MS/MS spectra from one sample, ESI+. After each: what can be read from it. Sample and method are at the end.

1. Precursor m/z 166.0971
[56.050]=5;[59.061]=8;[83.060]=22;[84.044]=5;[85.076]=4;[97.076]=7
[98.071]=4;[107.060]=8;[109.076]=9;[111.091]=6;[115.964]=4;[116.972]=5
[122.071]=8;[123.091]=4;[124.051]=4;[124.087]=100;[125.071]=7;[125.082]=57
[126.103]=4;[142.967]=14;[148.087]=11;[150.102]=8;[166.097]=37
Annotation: Ion C8H12N3O+, likely [M+H]+ of C8H11N3O; structure open. (p = 0.87). Elutes at 555 s.
Structure candidates for C8H11N3O [M+H]+, most likely first: N-(2,5-dimethylpyrimidin-4-yl)acetamide, CC(=O)Nc1nc(C)ncc1C (in silico): 9%; CC(=O)Nc1cnc(C)nc1C (in silico): 4%; CC(=O)Nc1nc(C)cnc1C (in silico): 4%; not listed: 83%
Fragment ions: m/z 166.097 precursor; m/z 148.087 C8H10N3+ loss of H2O; m/z 125.071 C6H9N2O+ loss of C2H3N; m/z 124.087 C6H10N3+ loss of C2H2O; m/z 124.051 C5H6N3O+ loss of C3H6; m/z 123.091 C7H11N2+ loss of HNCO; m/z 122.071 C6H8N3+ loss of C2H4O; m/z 111.091 C6H11N2+ loss of C2HNO; m/z 109.076 C6H9N2+ loss of C2H3NO; m/z 107.060 C6H7N2+ loss of C2H5NO; m/z 98.071 C4H8N3+ loss of C4H4O; m/z 97.076 C5H9N2+ loss of C3H3NO; m/z 85.076 C4H9N2+ loss of C4H3NO; m/z 84.044 C4H6NO+ loss of C4H6N2; m/z 83.060 C4H7N2+ loss of C4H5NO; m/z 59.061 C2H7N2+ loss of C6H5NO; m/z 56.050 C3H6N+ loss of C5H6N2O

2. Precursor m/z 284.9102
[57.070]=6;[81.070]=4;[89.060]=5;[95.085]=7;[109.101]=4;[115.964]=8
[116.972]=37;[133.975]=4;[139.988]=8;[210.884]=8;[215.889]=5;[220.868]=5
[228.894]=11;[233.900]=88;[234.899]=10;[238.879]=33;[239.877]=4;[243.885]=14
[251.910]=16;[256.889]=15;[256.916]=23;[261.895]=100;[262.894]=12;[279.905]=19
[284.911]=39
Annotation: Likely inorganic or metal-containing ion. (p = 0.80). Elutes at 552 s.

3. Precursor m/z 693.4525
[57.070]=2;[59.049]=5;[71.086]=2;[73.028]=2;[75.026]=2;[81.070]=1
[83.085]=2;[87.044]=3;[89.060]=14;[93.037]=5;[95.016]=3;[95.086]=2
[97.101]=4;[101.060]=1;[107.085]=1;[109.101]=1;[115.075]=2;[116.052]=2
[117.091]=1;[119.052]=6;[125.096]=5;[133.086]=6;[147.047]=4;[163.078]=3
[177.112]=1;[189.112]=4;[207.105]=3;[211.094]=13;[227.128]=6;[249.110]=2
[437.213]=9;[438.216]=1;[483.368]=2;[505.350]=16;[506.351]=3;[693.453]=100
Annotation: Ion formula probably C37H66NaO10+. Elutes at 544 s.
Fragment ions: m/z 693.453 precursor; m/z 505.350 C28H50NaO6+ loss of C9H16O4; m/z 483.368 C28H51O6+; m/z 437.213 C21H34NaO8+; m/z 249.110 C12H18NaO4+; m/z 227.128 C12H19O4+; m/z 211.094 C9H16NaO4+; m/z 189.112 C9H17O4+; m/z 125.096 C8H13O+; m/z 117.091 C6H13O2+; m/z 115.075 C6H11O2+; m/z 109.101 C8H13+; m/z 107.085 C8H11+; m/z 101.060 C5H9O2+; m/z 97.101 C7H13+; m/z 95.086 C7H11+; m/z 87.044 C4H7O2+; m/z 83.085 C6H11+; m/z 81.070 C6H9+; m/z 73.028 C3H5O2+; m/z 71.086 C5H11+; m/z 59.049 C3H7O+; m/z 57.070 C4H9+

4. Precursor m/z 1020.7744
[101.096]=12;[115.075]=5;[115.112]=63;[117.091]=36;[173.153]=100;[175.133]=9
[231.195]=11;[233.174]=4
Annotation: Ion formula probably C52H110NO17+. (p = 0.64). Elutes at 548 s.
Structure candidates for C52H106O17 [M+NH4]+, most likely first: CCCCOCC(C)OCC(C)OCC(C)OCC(C)OCC(C)OCC(C)OCC(C)OCC(C)OCC(C)OCC(C)OCC(C)OCC(C)OCC(C)OCC(C)OCC(C)OCC(C)O: 48%; not listed: 52%
Fragment ions: m/z 233.174 C12H25O4+; m/z 231.195 C13H27O3+; m/z 175.133 C9H19O3+; m/z 173.153 C10H21O2+; m/z 117.091 C6H13O2+; m/z 115.112 C7H15O+; m/z 115.075 C6H11O2+; m/z 101.096 C6H13O+

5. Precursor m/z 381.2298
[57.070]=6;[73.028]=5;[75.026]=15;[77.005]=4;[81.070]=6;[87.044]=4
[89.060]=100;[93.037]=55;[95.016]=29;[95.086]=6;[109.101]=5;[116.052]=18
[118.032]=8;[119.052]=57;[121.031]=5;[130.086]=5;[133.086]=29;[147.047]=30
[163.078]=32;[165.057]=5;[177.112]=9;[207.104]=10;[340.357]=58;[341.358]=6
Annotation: Low-mass fragments fit 133.086 C6H13O3+, 95.086 C7H11+, 89.060 C4H9O2+, 81.070 C6H9+, 57.070 C4H9+. Elutes at 552 s.

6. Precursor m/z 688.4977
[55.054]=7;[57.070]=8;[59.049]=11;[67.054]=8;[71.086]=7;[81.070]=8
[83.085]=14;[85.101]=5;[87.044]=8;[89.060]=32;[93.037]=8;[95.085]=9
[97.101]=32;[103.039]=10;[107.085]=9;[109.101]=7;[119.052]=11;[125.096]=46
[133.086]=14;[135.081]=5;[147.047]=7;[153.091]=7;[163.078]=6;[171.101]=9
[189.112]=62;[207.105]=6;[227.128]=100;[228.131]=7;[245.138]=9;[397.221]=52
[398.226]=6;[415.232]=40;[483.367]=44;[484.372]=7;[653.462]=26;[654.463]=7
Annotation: Ion formula probably C37H70NO10+. Elutes at 545 s.
Fragment ions: m/z 653.462 C37H65O9+ loss of H2O + NH3; m/z 483.367 C28H51O6+; m/z 415.232 C21H35O8+; m/z 245.138 C12H21O5+; m/z 227.128 C12H19O4+; m/z 189.112 C9H17O4+; m/z 171.101 C9H15O3+; m/z 153.091 C9H13O2+; m/z 135.081 C9H11O+; m/z 125.096 C8H13O+; m/z 109.101 C8H13+; m/z 107.085 C8H11+; m/z 103.039 C4H7O3+; m/z 97.101 C7H13+; m/z 95.085 C7H11+; m/z 87.044 C4H7O2+; m/z 85.101 C6H13+; m/z 83.085 C6H11+; m/z 81.070 C6H9+; m/z 71.086 C5H11+; m/z 67.054 C5H7+; m/z 59.049 C3H7O+; m/z 57.070 C4H9+; m/z 55.054 C4H7+

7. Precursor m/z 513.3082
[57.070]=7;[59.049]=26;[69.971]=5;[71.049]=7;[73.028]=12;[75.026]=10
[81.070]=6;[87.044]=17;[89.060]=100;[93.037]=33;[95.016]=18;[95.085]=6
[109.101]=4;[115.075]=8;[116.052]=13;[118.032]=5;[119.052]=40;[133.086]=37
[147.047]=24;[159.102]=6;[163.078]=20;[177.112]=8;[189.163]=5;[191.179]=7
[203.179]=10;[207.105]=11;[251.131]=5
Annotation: Ranked ion formulas (unconfirmed): C24H49O9S+ (96% of fragment height). If right, neutral C24H48O9S, [M+H]+. Under C24H49O9S+: peaks explained: 251.131 C11H23O4S+, 207.105 C9H19O3S+, 203.179 C15H23+, 191.179 C14H23+, 189.163 C14H21+, 177.112 C8H17O4+, 163.078 C7H15O2S+, 159.102 C8H15O3+, 147.047 C6H11O2S+, 133.086 C6H13O3+, 119.052 C5H11OS+, 115.075 C6H11O2+, 109.101 C8H13+, 95.085 C7H11+, 95.016 C2H7O2S+, 93.037 C3H9OS+, 89.060 C4H9O2+, 87.044 C4H7O2+, 81.070 C6H9+, 75.026 C3H7S+, 73.028 C3H5O2+, 71.049 C4H7O+, 59.049 C3H7O+, 57.070 C4H9+. Elutes at 542 s.

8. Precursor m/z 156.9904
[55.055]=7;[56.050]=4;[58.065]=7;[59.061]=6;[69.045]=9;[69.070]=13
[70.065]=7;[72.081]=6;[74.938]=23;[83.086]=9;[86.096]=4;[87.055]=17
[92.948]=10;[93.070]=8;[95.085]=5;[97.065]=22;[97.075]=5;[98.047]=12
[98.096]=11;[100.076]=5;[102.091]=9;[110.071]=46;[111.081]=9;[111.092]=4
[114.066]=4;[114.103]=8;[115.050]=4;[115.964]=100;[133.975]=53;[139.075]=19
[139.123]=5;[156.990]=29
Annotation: No confident match or formula. Elutes at 544 s.

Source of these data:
Source given for the study: built environment
MS platform: Q Exactive
Extract: 50% ethanol
Method: C18 positive ESI Q Exactive Plus
Surface location: water_fountain
Setting: research building
Material: plastic surface swab
Dataset: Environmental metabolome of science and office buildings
